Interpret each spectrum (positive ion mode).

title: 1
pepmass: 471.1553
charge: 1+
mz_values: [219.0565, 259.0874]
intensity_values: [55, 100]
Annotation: Formula candidates: C25H28O7P+ 0.48. Elutes at 211 s.

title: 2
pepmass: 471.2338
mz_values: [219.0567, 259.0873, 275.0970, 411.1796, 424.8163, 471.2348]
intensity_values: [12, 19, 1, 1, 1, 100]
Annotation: Ion formula C25H36NaO7+; adduct and structure open. This ion alone may not settle the call. Elutes at 212 s.

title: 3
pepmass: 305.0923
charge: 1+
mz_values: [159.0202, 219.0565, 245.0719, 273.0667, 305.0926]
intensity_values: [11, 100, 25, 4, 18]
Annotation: Neutral losses: C2H4O2 to 245.0719. Ion C16H18O4P+, likely [M+H]+ of C16H17O4P; structure open. Estimated probability 0.85. Elutes at 220 s.
Structure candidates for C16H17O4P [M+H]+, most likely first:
- COC(=O)C(C)OP(=O)(c1ccccc1)c1ccccc1 (in silico), p=16%
- none of these, p=84%

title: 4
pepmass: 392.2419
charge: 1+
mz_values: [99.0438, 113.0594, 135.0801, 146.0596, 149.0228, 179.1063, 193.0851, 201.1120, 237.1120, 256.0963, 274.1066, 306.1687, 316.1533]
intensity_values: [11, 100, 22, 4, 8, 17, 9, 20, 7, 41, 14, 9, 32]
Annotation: Fragments: 135.0801 C9H11O+, 113.0594 C6H9O2+. Tentative composition C22H34NO5+. Estimated probability 0.87. Elutes at 227 s.

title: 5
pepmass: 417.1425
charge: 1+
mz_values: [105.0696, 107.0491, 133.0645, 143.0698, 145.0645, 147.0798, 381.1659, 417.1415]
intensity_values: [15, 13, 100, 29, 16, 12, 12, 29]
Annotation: Neutral losses: HCl to 381.1659. Likely CC(C)(c1ccc(OCC(O)CO)cc1)c1ccc(OCC(O)CCl)cc1 (C21H27ClO5, [M+Na]+). Class: Benzene and substituted derivatives. This ion alone may not settle the call. Estimated probability 0.74. Elutes at 236 s.

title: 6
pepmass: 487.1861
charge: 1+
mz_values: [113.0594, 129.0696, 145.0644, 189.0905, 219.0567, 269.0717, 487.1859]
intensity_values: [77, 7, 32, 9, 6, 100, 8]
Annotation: Fragments with one fitting formula: 129.0696 C10H9+, 113.0594 C6H9O2+. Formula candidates: C26H32O7P+ 0.43. Elutes at 245 s.

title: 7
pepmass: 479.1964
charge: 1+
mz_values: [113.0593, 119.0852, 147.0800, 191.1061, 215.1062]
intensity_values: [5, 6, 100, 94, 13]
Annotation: Fragments with one fitting formula: 119.0852 C9H11+. Formula candidates: C18H31N4O11+ 0.49. Elutes at 267 s.

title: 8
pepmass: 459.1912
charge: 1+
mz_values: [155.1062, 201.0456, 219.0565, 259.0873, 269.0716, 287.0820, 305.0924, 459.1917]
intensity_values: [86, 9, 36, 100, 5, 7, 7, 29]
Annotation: Formula candidates: C25H32O6P+ 0.53. Elutes at 268 s.

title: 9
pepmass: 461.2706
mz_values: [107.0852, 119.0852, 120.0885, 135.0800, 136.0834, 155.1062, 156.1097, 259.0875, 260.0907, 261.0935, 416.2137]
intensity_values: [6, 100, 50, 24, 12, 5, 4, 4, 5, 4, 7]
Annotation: [M+Na]+ of C25H35N5O2; best candidate, uncertain: N=C(N)c1ccc(OCCCC2CCN(CCCOc3ccc(C(=N)N)cc3)CC2)cc1. What was isolated is the M+1 isotope of that ion. Estimated probability 0.61. Elutes at 269 s.

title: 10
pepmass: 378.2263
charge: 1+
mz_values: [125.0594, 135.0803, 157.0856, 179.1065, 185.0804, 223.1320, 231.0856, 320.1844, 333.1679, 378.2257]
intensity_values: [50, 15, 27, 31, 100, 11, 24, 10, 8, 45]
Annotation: Tentative composition C21H32NO5+. Estimated probability 0.81. Elutes at 275 s.

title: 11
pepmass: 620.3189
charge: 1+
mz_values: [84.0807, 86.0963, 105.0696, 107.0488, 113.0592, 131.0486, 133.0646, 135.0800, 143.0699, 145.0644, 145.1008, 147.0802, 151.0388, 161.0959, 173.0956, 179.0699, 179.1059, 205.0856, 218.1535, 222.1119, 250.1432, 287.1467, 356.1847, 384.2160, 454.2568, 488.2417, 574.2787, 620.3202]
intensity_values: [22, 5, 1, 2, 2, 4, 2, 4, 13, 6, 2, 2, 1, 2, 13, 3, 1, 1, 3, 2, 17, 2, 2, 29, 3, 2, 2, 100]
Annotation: Fragments with one fitting formula: 145.1008 C11H13+, 143.0699 C7H11O3+, 86.0963 C5H12N+, 84.0807 C5H10N+. Formula candidates: C36H46NO8+ 0.40. Elutes at 281 s.

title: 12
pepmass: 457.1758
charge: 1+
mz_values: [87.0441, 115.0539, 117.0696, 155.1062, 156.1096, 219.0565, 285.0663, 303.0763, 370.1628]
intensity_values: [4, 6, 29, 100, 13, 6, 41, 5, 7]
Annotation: Fragments with one fitting formula: 155.1062 C9H15O2+, 117.0696 C9H9+, 115.0539 C9H7+. Formula candidates: C24H26FN2O6+ 0.22. Elutes at 282 s.

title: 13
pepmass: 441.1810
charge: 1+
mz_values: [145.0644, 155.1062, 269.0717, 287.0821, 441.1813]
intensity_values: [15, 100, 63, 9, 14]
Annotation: Fragments with one fitting formula: 155.1062 C9H15O2+. Formula candidates: C25H30O5P+ 0.42. Elutes at 282 s.

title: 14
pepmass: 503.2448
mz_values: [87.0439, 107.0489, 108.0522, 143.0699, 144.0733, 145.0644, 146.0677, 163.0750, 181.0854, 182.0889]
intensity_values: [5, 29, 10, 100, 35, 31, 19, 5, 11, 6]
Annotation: Ion C27H36NO8+, likely [M+NH4]+ of C27H32O8; structure open. Class: Benzene and substituted derivatives. What was isolated is the M+1 isotope of that ion. Estimated probability 0.93. Elutes at 284 s.

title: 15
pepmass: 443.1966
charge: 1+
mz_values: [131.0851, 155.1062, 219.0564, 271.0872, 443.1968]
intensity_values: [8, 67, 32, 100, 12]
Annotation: Fragments with one fitting formula: 131.0851 C10H11+. Formula candidates: C25H32O5P+ 0.46. Elutes at 286 s.

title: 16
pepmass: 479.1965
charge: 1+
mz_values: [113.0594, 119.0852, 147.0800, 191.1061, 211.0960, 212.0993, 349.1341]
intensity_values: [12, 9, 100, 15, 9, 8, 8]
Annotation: Fragments with one fitting formula: 119.0852 C9H11+, 113.0594 C6H9O2+. Formula candidates: C18H31N4O11+ 0.51. If right, neutral C18H30N4O11, [M+H]+. Elutes at 289 s.

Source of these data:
Sample origin: Homo sapiens
Instrument: Q Exactive
Study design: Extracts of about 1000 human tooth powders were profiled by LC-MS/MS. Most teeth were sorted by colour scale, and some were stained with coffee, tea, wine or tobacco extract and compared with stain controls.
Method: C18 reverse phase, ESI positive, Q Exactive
Extract: methanol-water (1:1)
Material: tooth powder
Clinical group: no disease reported
Title: phase2 1000 teeth
